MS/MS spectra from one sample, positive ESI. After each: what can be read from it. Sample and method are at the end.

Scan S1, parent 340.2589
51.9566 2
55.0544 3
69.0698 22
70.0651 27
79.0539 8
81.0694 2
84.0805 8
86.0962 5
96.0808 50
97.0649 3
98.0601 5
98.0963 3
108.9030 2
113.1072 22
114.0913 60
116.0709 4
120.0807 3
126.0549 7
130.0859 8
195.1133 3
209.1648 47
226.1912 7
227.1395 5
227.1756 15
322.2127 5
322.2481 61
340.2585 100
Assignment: [M+H]+ of C18H33N3O3, probably O=C1CCCCCNC(=O)CCCCCNC(=O)CCCCCN1. RT 3.9 min.
Chance of each structure for C18H33N3O3 [M+H]+: O=C1CCCCCNC(=O)CCCCCNC(=O)CCCCCN1 73% | something else 27%
Annotated peaks: 55.0544: C4H7+ | 69.0698: C5H9+ | 70.0651: C4H8N+ | 79.0539: C6H7+ | 84.0805: C5H10N+ | 86.0962: C5H12N+ | 96.0808: C6H10N+ | 97.0649: C6H9O+ | 98.0601: C5H8NO+ | 98.0963: C6H12N+ | 113.1072: C6H13N2+ | 114.0913: C6H12NO+ | 116.0709: C5H10NO2+ | 120.0807: C8H10N+ | 126.0549: C6H8NO2+ | 130.0859: C6H12NO2+ | 195.1133: C10H15N2O2+ | 209.1648: C12H21N2O+ | 226.1912: C12H24N3O+ | 227.1395: C11H19N2O3+ | 227.1756: C12H23N2O2+ | 322.2481: C18H32N3O2+ loss of H2O | 340.2585: precursor

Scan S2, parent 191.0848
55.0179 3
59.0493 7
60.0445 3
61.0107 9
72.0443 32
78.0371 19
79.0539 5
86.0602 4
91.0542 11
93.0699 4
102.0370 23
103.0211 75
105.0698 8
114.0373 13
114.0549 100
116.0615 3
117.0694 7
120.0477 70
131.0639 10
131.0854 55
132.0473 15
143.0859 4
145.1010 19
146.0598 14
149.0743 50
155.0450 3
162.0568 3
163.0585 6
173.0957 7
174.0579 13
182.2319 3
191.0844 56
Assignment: C7H15N2O2S+; most likely C7H14N2O2S as [M+H]+. No structure assigned. RT 3.9 min.
Chance of each structure for C7H14N2O2S [M+H]+: S-[2-(3-aminopropanoylamino)ethyl] ethanethioate, CC(=O)SCCNC(=O)CCN 38% | CC(=O)NCCC(=O)SCCN (in silico) 4% | something else 58%
Annotated peaks: 59.0493: C3H7O+ | 61.0107: C2H5S+ | 72.0443: C3H6NO+ | 78.0371: C2H8NS+ | 79.0539: C6H7+ | 91.0542: C7H7+ | 102.0370: C4H8NS+ loss of C3H7NO2 | 103.0211: C4H7OS+ loss of C3H8N2O | 114.0373: C5H8NS+ loss of C2H7NO2 | 114.0549: C5H8NO2+ loss of C2H7NS | 120.0477: C4H10NOS+ loss of C3H5NO | 131.0639: C5H11N2S+ loss of C2H4O2 | 132.0473: C5H10NOS+ loss of C2H5NO | 149.0743: C5H13N2OS+ loss of C2H2O | 174.0579: C7H12NO2S+ loss of NH3 | 191.0844: precursor

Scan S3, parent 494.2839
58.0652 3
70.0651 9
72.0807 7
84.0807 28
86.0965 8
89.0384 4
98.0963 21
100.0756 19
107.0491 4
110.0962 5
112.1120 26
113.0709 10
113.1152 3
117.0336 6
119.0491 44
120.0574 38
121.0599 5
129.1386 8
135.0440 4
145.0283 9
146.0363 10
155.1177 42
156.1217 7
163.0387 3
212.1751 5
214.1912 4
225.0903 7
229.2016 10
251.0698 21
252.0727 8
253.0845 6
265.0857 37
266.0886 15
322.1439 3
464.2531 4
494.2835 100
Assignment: Ion formula probably C28H37N4O4+. What was isolated is the M+1 isotope of that ion. RT 3.9 min.

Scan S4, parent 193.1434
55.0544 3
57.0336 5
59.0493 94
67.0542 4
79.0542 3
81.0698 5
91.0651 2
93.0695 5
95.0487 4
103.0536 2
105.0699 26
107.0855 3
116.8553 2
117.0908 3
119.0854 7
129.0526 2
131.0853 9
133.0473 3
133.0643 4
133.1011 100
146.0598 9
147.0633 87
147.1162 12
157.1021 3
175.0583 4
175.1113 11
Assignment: Ion formula probably C9H21O4+. Much of the strong signal is not assigned to this ion. RT 3.9 min.

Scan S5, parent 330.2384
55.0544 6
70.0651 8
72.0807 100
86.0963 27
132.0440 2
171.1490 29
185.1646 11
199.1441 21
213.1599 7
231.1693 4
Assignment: C16H32N3O4+; most likely C16H31N3O4 as [M+H]+. No structure assigned. RT 3.9 min.
Chance of each structure for C16H31N3O4 [M+H]+: Val-Val-Leu, CC(C)CC(NC(=O)C(NC(=O)C(N)C(C)C)C(C)C)C(=O)O 29% | Val-Val-Ile, CCC(C)C(NC(=O)C(NC(=O)C(N)C(C)C)C(C)C)C(=O)O 18% | something else 53%
Annotated peaks: 55.0544: C4H7+ | 70.0651: C4H8N+ | 72.0807: C4H10N+ | 86.0963: C5H12N+ | 171.1490: C9H19N2O+ | 185.1646: C10H21N2O+ | 199.1441: C10H19N2O2+ | 213.1599: C11H21N2O2+ | 231.1693: C11H23N2O3+ loss of C5H9NO

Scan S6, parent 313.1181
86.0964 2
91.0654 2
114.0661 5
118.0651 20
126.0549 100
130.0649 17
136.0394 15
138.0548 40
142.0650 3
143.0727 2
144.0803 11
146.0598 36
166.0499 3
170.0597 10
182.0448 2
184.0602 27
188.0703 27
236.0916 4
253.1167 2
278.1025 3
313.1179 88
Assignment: Tentatively Calipyridone C, Cc1cc(O)cc(=O)n1C(Cc1c[nH]c2ccccc12)C(=O)O (C17H16N2O4, [M+H]+). RT 3.9 min.
Chance of each structure for C17H16N2O4 [M+H]+: Calipyridone C, Cc1cc(O)cc(=O)n1C(Cc1c[nH]c2ccccc12)C(=O)O 53% | something else 47%
Annotated peaks: 118.0651: C8H8N+ | 126.0549: C6H8NO2+ | 130.0649: C9H8N+ | 136.0394: C7H6NO2+ | 138.0548: C7H8NO2+ | 144.0803: C10H10N+ | 146.0598: C9H8NO+ | 170.0597: C11H8NO+ | 184.0602: C8H10NO4+ | 188.0703: C11H10NO2+ | 313.1179: precursor

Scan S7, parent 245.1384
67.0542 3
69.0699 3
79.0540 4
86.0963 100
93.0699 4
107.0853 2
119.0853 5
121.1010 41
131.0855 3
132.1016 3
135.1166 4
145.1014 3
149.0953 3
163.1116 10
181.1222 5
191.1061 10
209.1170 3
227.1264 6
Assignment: Mass differences fit 3 H2O to 191.1061. Low-mass fragments fit 121.1010 C9H13+, 86.0963 C5H12N+. No confident formula. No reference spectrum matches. RT 3.9 min.

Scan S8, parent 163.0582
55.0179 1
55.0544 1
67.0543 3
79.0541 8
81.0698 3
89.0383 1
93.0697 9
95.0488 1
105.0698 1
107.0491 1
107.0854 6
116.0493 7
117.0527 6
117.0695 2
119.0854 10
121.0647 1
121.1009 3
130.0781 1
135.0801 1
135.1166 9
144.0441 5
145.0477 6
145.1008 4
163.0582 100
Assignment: Mass differences fit H2O to 145.0477, CH2O2 to 117.0527. Low-mass fragments fit 117.0695 C9H9+, 105.0698 C8H9+, 95.0488 C6H7O+, 89.0383 C7H5+, 79.0541 C6H7+, 55.0179 C3H3O+. No confident formula. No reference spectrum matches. RT 3.9 min.

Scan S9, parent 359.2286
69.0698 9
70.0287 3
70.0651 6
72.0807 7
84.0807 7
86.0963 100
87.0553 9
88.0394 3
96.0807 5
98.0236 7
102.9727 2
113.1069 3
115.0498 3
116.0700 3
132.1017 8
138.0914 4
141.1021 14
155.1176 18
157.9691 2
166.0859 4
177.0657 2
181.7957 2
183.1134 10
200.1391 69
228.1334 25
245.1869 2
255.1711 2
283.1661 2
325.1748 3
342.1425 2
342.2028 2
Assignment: Tentatively Asn-Leu-Ile, CCC(C)C(NC(=O)C(CC(C)C)NC(=O)C(N)CC(N)=O)C(=O)O or a related isomer (C16H30N4O5, [M+H]+). RT 4.0 min.
Annotated peaks: 69.0698: C5H9+ | 70.0651: C4H8N+ | 72.0807: C4H10N+ | 84.0807: C5H10N+ | 86.0963: C5H12N+ | 87.0553: C3H7N2O+ | 96.0807: C6H10N+ | 98.0236: C4H4NO2+ | 132.1017: C6H14NO2+ | 141.1021: C7H13N2O+ | 155.1176: C8H15N2O+ | 166.0859: C9H12NO2+ | 183.1134: C9H15N2O2+ | 200.1391: C9H18N3O2+ | 228.1334: C10H18N3O3+

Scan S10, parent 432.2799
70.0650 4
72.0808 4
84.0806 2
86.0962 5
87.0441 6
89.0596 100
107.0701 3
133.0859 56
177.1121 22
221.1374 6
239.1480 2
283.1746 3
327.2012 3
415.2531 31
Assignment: [M+NH4]+ of C18H38O10, probably Nonaethylene glycol, OCCOCCOCCOCCOCCOCCOCCOCCOCCO. RT 4.0 min.
Chance of each structure for C18H38O10 [M+NH4]+: Nonaethylene glycol, OCCOCCOCCOCCOCCOCCOCCOCCOCCO 88% | something else 12%
Annotated peaks: 87.0441: C4H7O2+ | 89.0596: C4H9O2+ (*CCOCCO) | 133.0859: C6H13O3+ (*CCOCCOCCO) | 177.1121: C8H17O4+ (*CCOCCOCCOCCO) | 221.1374: C10H21O5+ (*CCOCCOCCOCCOCCO) | 415.2531: C18H39O10+ loss of NH3

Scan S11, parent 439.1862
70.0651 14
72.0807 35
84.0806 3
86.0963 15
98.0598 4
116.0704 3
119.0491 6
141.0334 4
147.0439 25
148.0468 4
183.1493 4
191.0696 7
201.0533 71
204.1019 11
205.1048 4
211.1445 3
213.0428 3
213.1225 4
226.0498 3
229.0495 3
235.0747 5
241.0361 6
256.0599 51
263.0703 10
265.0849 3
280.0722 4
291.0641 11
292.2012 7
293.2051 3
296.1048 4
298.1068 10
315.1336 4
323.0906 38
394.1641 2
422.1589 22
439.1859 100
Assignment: C24H27N2O6+; most likely C24H26N2O6 as [M+H]+. No structure assigned. A better scan would help confirm this. RT 4.0 min.
Annotated peaks: 70.0651: C4H8N+ | 72.0807: C4H10N+ | 84.0806: C5H10N+ | 86.0963: C5H12N+ | 98.0598: C5H8NO+ | 116.0704: C5H10NO2+ | 119.0491: C8H7O+ | 147.0439: C9H7O2+ | 183.1493: C10H19N2O+ | 191.0696: C11H11O3+ | 204.1019: C12H14NO2+ | 213.1225: C10H17N2O3+ | 226.0498: C13H8NO3+ | 229.0495: C13H9O4+ | 235.0747: C16H11O2+ | 256.0599: C14H10NO4+ | 263.0703: C17H11O3+ | 265.0849: C17H13O3+ | 291.0641: C18H11O4+ | 298.1068: C17H16NO4+ | 315.1336: C17H19N2O4+ | 323.0906: C19H15O5+ | 422.1589: C24H24NO6+ loss of NH3 | 439.1859: precursor

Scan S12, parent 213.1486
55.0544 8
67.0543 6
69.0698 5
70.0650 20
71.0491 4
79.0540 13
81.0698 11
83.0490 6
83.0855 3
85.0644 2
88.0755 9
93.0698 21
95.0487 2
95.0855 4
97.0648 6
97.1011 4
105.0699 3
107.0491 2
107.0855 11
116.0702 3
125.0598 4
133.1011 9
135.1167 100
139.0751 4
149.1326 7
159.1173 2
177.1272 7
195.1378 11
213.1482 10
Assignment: Mass differences fit H2O to 195.1378. Low-mass fragments fit 149.1326 C11H17+, 135.1167 C10H15+, 107.0855 C8H11+, 97.0648 C6H9O+, 93.0698 C7H9+, 83.0490 C5H7O+, 81.0698 C6H9+, 79.0540 C6H7+, 67.0543 C5H7+, 55.0544 C4H7+. No confident formula. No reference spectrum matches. RT 4.0 min.

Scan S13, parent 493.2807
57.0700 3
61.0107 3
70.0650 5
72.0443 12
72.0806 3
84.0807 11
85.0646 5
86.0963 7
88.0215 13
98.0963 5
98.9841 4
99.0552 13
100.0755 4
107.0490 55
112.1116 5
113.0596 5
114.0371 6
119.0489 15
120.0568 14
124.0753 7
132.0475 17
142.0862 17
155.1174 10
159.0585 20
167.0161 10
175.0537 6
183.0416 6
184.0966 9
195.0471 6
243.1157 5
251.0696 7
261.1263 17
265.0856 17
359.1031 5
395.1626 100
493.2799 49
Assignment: C28H37N4O4+; most likely C28H36N4O4 as [M+H]+. No structure assigned. A better scan would help confirm this. RT 4.0 min.
Chance of each structure for C28H36N4O4 [M+H]+: O=C1C2c3cc(ccc3OC2c2ccc(O)cc2)C2CC(O)=NCCCN1CCCCNCCCN2 15% | O=C1CC2NCCCNCCCCN(CCCN1)C(=O)C=Cc1ccc(O)c(c1)Oc1ccc2cc1 12% | O=C1CC2NCCCNCCCCN(CCCN1)C(=O)C1c3c(cccc32)OC1c1ccc(O)cc1 4% | something else 69%
Annotated peaks: 70.0650: C4H8N+ | 72.0443: C3H6NO+ | 84.0807: C5H10N+ | 85.0646: C5H9O+ | 86.0963: C5H12N+ | 98.0963: C6H12N+ | 99.0552: C4H7N2O+ | 100.0755: C5H10NO+ | 107.0490: C7H7O+ | 112.1116: C7H14N+ | 113.0596: C6H9O2+ | 119.0489: C8H7O+ | 120.0568: C8H8O+• | 124.0753: C7H10NO+ | 142.0862: C7H12NO2+ | 155.1174: C8H15N2O+ | 184.0966: C9H14NO3+ | 243.1157: C19H15+ | 251.0696: C16H11O3+ | 261.1263: C19H17O+ | 265.0856: C17H13O3+ | 493.2799: precursor

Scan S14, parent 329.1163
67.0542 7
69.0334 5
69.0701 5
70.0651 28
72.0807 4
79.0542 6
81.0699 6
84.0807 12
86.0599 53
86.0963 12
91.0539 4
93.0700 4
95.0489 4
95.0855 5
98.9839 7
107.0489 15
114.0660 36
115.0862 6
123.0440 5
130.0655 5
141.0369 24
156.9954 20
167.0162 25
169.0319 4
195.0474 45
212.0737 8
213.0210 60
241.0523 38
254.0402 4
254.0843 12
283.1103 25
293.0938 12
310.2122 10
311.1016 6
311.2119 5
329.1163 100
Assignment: Ion formula probably C14H21N2O5S+. RT 4.1 min.
Annotated peaks: 67.0542: C5H7+ | 69.0334: C4H5O+ | 69.0701: C5H9+ | 70.0651: C4H8N+ | 72.0807: C4H10N+ | 79.0542: C6H7+ | 81.0699: C6H9+ | 84.0807: C5H10N+ | 86.0599: C4H8NO+ | 86.0963: C5H12N+ | 91.0539: C7H7+ | 93.0700: C7H9+ | 95.0489: C6H7O+ | 95.0855: C7H11+ | 107.0489: C7H7O+ | 115.0862: C5H11N2O+ | 123.0440: C7H7O2+ | 130.0655: C9H8N+ | 141.0369: C7H9OS+ | 156.9954: C6H5O3S+ | 167.0162: C8H7O2S+ | 169.0319: C8H9O2S+ | 195.0474: C10H11O2S+ | 212.0737: C10H14NO2S+ | 213.0210: C9H9O4S+ | 241.0523: C11H13O4S+ loss of C3H8N2O | 254.0843: C12H16NO3S+ loss of C2H5NO2 | 283.1103: C13H19N2O3S+ loss of CH2O2 | 329.1163: precursor

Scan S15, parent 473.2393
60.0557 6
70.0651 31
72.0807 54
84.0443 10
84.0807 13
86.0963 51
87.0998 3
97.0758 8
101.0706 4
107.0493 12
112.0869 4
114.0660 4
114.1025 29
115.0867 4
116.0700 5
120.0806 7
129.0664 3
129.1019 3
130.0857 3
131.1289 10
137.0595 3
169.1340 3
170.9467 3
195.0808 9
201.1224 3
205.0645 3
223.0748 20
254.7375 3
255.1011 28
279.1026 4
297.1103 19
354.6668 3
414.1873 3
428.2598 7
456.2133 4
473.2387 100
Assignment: C24H33N4O6+; most likely C24H32N4O6 as [M+H]+. No structure assigned. A better scan would help confirm this. RT 4.1 min.
Annotated peaks: 70.0651: C4H8N+ | 72.0807: C4H10N+ | 84.0443: C4H6NO+ | 84.0807: C5H10N+ | 86.0963: C5H12N+ | 97.0758: C5H9N2+ | 101.0706: C4H9N2O+ | 107.0493: C7H7O+ | 112.0869: C5H10N3+ | 114.0660: C4H8N3O+ | 114.1025: C5H12N3+ | 115.0867: C5H11N2O+ | 116.0700: C5H10NO2+ | 120.0806: C8H10N+ | 129.0664: C5H9N2O2+ | 129.1019: C6H13N2O+ | 130.0857: C6H12NO2+ | 131.1289: C5H15N4+ | 137.0595: C8H9O2+ | 169.1340: C9H17N2O+ | 195.0808: C14H11O+ | 201.1224: C9H17N2O3+ | 205.0645: C15H9O+ | 223.0748: C15H11O2+ | 255.1011: C16H15O3+ | 297.1103: C16H15N3O3+• | 456.2133: C24H30N3O6+ loss of NH3 | 473.2387: precursor

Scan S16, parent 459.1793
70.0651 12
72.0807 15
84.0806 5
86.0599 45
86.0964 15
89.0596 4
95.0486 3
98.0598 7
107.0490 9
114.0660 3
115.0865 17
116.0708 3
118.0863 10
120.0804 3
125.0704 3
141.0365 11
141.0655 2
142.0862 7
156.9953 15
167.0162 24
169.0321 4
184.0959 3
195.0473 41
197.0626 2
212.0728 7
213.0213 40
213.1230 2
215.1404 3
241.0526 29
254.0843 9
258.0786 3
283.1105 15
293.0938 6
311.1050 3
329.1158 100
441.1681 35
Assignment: Mass differences fit H2O to 441.1681. Ranked ion formulas (unconfirmed): C20H31N2O8S+ (score 0.52, explains 100%). The first would be C20H30N2O8S as [M+H]+. Assuming C20H31N2O8S+: peaks explained: 441.1681 C20H29N2O7S+, 329.1158 C14H21N2O5S+, 283.1105 C13H19N2O3S+, 254.0843 C12H16NO3S+, 241.0526 C11H13O4S+, 213.0213 C9H9O4S+, 212.0728 C10H14NO2S+, 195.0473 C10H11O2S+, 167.0162 C8H7O2S+, 156.9953 C6H5O3S+, 142.0862 C7H12NO2+, 141.0365 C7H9OS+, 118.0863 C5H12NO2+, 115.0865 C5H11N2O+, 107.0490 C7H7O+, 98.0598 C5H8NO+, 89.0596 C4H9O2+, 86.0964 C5H12N+, 86.0599 C4H8NO+, 84.0806 C5H10N+, 72.0807 C4H10N+, 70.0651 C4H8N+. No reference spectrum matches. RT 4.1 min.

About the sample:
Organism or sample type: Mus musculus
Mass spectrometer: Q Exactive
Study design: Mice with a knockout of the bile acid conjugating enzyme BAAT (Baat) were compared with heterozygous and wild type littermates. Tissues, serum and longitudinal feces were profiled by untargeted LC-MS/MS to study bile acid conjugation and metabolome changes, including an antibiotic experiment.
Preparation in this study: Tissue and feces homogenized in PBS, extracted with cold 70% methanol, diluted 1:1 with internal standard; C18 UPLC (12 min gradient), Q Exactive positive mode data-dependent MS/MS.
Extract: 70% methanol
Genotype: heterozygous Baat knockout
Material: feces
Title: BAAT knockout mouse metabolome
